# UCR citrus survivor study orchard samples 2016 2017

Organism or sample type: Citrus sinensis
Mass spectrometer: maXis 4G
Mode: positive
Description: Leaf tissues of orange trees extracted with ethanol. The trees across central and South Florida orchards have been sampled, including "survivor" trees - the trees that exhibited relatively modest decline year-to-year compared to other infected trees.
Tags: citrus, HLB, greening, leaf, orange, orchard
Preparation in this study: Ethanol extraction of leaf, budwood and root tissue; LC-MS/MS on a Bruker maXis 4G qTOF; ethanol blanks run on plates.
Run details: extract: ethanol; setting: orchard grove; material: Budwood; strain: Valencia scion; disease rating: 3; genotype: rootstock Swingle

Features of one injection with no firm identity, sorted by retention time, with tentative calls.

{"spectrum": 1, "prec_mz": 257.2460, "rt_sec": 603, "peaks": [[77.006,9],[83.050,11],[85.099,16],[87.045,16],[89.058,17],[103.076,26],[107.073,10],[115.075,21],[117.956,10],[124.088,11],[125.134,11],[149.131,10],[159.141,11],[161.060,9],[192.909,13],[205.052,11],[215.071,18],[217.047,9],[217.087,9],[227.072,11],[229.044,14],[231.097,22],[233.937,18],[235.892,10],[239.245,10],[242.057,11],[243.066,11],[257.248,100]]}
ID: Best ion formula, uncertain: C16H33O2+. A better scan would help confirm this.

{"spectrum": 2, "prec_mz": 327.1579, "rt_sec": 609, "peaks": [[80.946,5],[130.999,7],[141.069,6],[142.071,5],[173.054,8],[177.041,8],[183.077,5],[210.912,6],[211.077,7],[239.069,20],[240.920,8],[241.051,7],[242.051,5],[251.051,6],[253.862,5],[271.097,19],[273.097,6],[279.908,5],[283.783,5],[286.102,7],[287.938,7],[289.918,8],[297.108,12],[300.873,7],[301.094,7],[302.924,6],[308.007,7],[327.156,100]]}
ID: Best ion formula, uncertain: C20H23O4+.

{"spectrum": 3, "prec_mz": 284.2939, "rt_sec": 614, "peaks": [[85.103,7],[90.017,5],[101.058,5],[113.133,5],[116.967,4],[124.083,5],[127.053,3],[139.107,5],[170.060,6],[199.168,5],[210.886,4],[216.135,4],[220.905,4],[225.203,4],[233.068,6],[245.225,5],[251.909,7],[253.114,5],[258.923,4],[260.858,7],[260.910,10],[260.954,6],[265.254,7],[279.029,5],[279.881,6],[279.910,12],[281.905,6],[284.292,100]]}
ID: Best ion formula, uncertain: C18H38NO+.

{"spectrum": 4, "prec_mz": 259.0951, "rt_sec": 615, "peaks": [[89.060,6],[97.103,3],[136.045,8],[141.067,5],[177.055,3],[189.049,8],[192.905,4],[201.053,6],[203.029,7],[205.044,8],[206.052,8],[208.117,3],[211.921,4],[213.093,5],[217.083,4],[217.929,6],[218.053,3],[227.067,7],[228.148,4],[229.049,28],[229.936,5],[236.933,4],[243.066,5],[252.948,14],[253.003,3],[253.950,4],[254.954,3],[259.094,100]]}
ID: Best ion formula, uncertain: C15H15O4+.

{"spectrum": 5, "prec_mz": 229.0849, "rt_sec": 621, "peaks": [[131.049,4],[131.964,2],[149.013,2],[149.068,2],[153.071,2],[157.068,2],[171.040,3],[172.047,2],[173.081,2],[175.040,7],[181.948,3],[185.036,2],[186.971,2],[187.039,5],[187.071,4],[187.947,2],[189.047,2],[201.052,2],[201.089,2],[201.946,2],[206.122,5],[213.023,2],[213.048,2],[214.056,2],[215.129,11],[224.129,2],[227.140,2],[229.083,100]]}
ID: The ion is C14H13O3+. A better scan would help confirm this.

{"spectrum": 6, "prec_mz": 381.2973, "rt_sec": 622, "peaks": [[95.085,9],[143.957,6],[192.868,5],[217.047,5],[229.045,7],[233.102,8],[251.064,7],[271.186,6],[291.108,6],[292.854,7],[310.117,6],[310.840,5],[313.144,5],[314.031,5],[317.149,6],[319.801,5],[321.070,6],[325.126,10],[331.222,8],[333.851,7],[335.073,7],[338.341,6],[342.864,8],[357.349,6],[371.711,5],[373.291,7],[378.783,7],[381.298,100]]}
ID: Best ion formula, uncertain: C21H42NaO4+. Another ion of the same compound would help confirm this.

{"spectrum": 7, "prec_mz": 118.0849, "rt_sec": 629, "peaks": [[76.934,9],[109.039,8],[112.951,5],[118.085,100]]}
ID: Likely inorganic or metal-containing ion. A better scan would help confirm this.

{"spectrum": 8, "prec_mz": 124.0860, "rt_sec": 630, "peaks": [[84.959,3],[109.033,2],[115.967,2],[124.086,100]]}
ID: Best ion formula, uncertain: C6H10N3+. A better scan would help confirm this.

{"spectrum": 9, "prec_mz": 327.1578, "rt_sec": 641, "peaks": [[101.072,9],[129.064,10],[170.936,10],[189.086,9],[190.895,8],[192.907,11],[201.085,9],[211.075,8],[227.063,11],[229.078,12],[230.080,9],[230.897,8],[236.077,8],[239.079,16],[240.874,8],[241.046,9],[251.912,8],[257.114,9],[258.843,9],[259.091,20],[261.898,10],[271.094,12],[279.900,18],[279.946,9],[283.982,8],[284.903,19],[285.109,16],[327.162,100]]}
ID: Precursor loses C3H6 to 285.109, C4H8 to 271.094.

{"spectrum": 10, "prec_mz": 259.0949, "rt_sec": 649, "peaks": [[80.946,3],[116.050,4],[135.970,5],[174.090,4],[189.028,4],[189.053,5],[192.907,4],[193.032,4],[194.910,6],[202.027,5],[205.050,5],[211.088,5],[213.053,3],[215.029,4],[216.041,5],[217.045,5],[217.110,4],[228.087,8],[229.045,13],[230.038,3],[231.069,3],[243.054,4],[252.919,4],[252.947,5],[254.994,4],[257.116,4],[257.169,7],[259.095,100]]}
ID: The ion is C15H15O4+. A better scan would help confirm this.

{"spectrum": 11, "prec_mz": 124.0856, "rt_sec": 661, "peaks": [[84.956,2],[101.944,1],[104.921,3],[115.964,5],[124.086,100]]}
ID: Best ion formula, uncertain: C6H10N3+. A better scan would help confirm this.

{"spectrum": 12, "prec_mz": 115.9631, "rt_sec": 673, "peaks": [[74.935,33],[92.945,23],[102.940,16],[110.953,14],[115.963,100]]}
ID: Likely inorganic or metal-containing ion. A better scan would help confirm this.

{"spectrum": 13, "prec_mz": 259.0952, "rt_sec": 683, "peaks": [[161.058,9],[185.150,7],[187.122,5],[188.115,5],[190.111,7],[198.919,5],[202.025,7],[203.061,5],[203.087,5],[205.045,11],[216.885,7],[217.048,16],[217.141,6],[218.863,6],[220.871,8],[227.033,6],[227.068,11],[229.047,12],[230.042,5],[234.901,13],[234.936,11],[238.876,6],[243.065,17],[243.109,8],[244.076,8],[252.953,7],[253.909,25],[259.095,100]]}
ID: The ion is C15H15O4+. A better scan would help confirm this.

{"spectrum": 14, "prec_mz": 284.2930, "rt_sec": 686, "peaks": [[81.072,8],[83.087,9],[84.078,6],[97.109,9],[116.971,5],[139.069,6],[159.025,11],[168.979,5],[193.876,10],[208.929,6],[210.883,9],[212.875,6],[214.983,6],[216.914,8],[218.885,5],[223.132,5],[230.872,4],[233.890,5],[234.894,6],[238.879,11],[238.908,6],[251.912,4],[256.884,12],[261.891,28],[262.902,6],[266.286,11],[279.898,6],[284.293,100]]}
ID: Best ion formula, uncertain: C18H38NO+. A better scan would help confirm this.

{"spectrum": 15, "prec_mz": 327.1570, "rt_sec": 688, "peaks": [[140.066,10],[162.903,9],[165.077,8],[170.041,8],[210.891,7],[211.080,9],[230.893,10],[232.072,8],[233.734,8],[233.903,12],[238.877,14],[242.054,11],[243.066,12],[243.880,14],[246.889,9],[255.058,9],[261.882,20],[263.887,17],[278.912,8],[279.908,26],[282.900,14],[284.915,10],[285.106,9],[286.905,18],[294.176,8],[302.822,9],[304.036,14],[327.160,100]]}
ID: Best ion formula, uncertain: C20H23O4+. A better scan would help confirm this. Much of the strong signal is not assigned to this ion.

{"spectrum": 16, "prec_mz": 714.5483, "rt_sec": 698, "peaks": [[119.081,3],[233.232,4],[245.222,6],[250.252,8,"C17H32N+"],[260.238,4],[261.284,3],[262.252,100,"C18H32N+"],[263.258,13],[264.258,6],[272.250,3],[273.273,4],[280.260,10,"C18H34NO+"],[281.267,8],[442.311,3],[516.477,8,"C34H62NO2+"],[518.496,6],[534.483,42,"C34H64NO3+"],[535.447,6,"C37H59O2+"],[535.492,10],[536.483,3],[552.494,3],[552.959,3],[696.399,4],[696.471,5],[696.540,59,"C40H74NO8+ (H2O lost)"],[697.549,21],[698.555,8],[711.440,4]]}
ID: A weak lead: HexCer 34:2;O3, C40H75NO9, [M+H]+.

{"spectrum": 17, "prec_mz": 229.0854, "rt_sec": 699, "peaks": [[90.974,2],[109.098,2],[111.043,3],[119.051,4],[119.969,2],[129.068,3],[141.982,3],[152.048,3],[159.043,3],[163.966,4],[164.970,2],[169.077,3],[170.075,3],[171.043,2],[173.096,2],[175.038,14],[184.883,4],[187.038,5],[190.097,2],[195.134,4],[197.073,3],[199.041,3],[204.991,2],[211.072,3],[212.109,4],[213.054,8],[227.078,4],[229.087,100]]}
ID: Precursor loses C3H6 to 187.038. Tentative formulas, best first: C14H13O3+, score 0.58. If C14H13O3+: main product ions: 213.054 C13H9O3+, 187.038 C11H7O3+, 175.038 C10H7O3+, 173.096 C12H13O+, 171.043 C11H7O2+, 159.043 C10H7O2+, 129.068 C10H9+, 111.043 C6H7O2+.

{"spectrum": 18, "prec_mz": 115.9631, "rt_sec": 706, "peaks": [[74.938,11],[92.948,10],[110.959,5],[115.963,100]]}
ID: Likely inorganic or metal-containing ion.

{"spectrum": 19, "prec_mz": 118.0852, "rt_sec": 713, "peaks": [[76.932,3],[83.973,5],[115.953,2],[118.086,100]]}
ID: The ion is C5H12NO2+. A better scan would help confirm this.
